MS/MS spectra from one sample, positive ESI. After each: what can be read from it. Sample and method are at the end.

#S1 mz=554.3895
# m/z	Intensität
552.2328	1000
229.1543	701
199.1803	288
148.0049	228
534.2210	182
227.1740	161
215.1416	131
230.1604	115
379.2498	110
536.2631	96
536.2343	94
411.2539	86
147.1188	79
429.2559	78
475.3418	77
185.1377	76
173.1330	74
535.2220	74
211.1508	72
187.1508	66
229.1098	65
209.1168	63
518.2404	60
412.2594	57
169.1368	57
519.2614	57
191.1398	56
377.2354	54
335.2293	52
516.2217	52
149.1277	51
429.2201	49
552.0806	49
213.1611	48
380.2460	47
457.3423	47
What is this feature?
Composition C28H52N5O6+; not identified further. A better scan would help confirm this. Retention time: 4.0 min.

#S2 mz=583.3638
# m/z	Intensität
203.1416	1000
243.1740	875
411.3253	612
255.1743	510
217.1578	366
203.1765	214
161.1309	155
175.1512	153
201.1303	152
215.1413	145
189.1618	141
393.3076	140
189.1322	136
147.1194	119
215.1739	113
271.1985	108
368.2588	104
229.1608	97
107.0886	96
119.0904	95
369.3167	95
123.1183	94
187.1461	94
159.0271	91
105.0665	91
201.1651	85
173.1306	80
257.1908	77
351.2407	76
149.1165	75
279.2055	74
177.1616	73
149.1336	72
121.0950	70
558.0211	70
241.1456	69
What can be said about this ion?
Low-mass fragments fit 149.1336 C11H17+, 149.1165 C7H17O3+, 123.1183 C9H15+. Retention time: 5.6 min.

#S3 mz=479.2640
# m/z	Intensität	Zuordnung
255.2090	1000	C19H27+
257.2257	825	C19H29+
147.1167	749	C11H15+
175.1479	732	C13H19+
409.3072	582
187.1486	576	C14H19+
123.1179	527	C9H15+
133.1016	461	C10H13+
173.1323	363	C13H17+
149.1347	352
121.1004	271	C9H13+
201.1632	260	C15H21+
161.1341	253
281.2253	233	C21H29+ loss of C5H10O8
184.0703	214
258.2326	213
253.1925	205
145.1021	188	C11H13+
135.1210	186
159.1178	183	C12H15+
109.1021	180	C8H13+
306.2697	169
239.1827	163
337.2574	163
213.1656	160	C16H21+
188.1511	154
215.1790	152	C16H23+
119.0767	151
256.2212	150
107.0860	149	C8H11+
139.1133	148
199.1517	138
189.1643	132	C14H21+
185.1387	127
412.2887	127
111.1162	125	C8H15+
Best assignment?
Ion formula probably C26H39O8+. Retention time: 5.8 min.

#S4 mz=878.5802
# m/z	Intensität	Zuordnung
146.9830	1000
808.5822	514
810.5865	319
625.5131	299
749.4988	285
751.5226	262
226.9534	214
627.5381	184
809.5945	171
603.5254	135
875.7269	132
876.6937	127
875.6276	118
626.5172	118
811.5865	117
876.6024	89
782.5759	86
270.9718	71
750.4990	71	C40H74NNaO8P+ loss of C7H12O2
573.4864	67
783.5756	67
164.9981	63
604.5242	63
158.9665	62
623.4869	60
752.5306	60
605.5526	59
626.4571	56
752.4541	55	C38H68NNaO10P+ loss of C9H18
625.0580	54
670.8727	50
107.0903	49
808.4781	49
123.1152	47
233.2249	47
875.5720	47
Identity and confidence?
Ion formula probably C47H86NNaO10P+. Another ion of the same compound would help confirm this. Retention time: 11.8 min.

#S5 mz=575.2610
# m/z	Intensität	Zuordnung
302.1495	1000	C16H20N3O3+
303.1530	341
205.0992	276
246.1235	234	C13H16N3O2+
397.2569	214
399.2744	201
188.0746	194
187.0888	137
573.2338	114
247.1244	103
136.0777	94
132.0838	92
129.0660	90	C5H9N2O2+
115.0491	89
120.0807	88	C8H10N+
197.1335	84	C15H17+
213.1747	83
256.1567	82
274.1192	79	C14H16N3O3+
135.0800	78	C9H11O+
159.1028	78	C8H15O3+
474.3165	76
125.0726	73
573.2777	73
175.0886	71
324.1513	69	C22H18N3+
155.0800	68
170.0558	68	C6H8N3O3+
382.2442	65
401.2789	65
229.1545	64	C11H21N2O3+
197.0955	62	C14H13O+
289.1348	62	C19H17N2O+
147.1171	59	C11H15+
217.1039	59	C6H13N6O3+
179.1427	58	C12H19O+
Identity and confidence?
Likely formula C30H34N6O6 ([M+H]+, ion C30H35N6O6+). Likely class: Polypeptides. A better scan would help confirm this. Retention time: 3.9 min.
Structure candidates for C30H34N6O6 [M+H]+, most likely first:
NC(CO)C(=O)NC(Cc1c[nH]c2ccccc12)C(=O)N1CCCC1C(=O)NC(Cc1c[nH]c2ccccc12)C(=O)O (in silico) (14%)
NC(Cc1c[nH]c2ccccc12)C(=O)NC(CO)C(=O)N1CCCC1C(=O)NC(Cc1c[nH]c2ccccc12)C(=O)O (in silico) (4%)
something else (82%)

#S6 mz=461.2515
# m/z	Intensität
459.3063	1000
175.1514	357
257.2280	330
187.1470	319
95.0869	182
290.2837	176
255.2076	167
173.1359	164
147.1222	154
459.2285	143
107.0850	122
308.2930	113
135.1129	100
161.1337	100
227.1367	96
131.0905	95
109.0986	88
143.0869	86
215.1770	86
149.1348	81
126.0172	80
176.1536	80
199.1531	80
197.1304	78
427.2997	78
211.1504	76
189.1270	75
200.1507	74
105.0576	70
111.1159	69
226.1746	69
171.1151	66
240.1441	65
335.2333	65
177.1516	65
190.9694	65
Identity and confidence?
Low-mass fragments fit 111.1159 C8H15+, 95.0869 C7H11+. Retention time: 5.9 min.

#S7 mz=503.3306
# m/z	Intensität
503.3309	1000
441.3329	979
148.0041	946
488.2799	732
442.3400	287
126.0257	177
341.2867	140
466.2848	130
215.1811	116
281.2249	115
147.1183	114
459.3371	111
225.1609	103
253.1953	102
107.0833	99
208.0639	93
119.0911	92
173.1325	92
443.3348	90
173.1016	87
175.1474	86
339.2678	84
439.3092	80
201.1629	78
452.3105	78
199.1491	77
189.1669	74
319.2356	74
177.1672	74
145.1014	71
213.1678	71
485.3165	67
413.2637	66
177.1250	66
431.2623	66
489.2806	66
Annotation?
Low-mass fragments fit 173.1325 C13H17+, 145.1014 C11H13+. Retention time: 5.3 min.

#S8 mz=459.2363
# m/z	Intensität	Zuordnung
173.1325	1000	C13H17+
174.1366	150
185.1315	142	C14H17+
253.1956	98	C19H25+
255.2083	71
131.0872	71
159.1152	63
155.0847	39
186.1356	34
211.1451	33
197.1346	31
254.1938	19
212.1469	19
147.1217	19
143.0859	18
199.1501	18
175.1322	18
133.0964	16
149.1288	14
157.0993	14
213.1652	14
183.1161	13
109.1044	12
161.1327	11
145.1062	11
95.0799	11
159.0288	11
251.1797	11
201.1624	10
What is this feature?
Ion formula probably C26H35O7+. Retention time: 5.6 min.

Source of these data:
Source given for the study: animalia
Mass spectrometer: maXis
Preparation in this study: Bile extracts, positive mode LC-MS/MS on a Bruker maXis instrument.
Material: bile
Method: positive mode LC-MS/MS, maXis
Study: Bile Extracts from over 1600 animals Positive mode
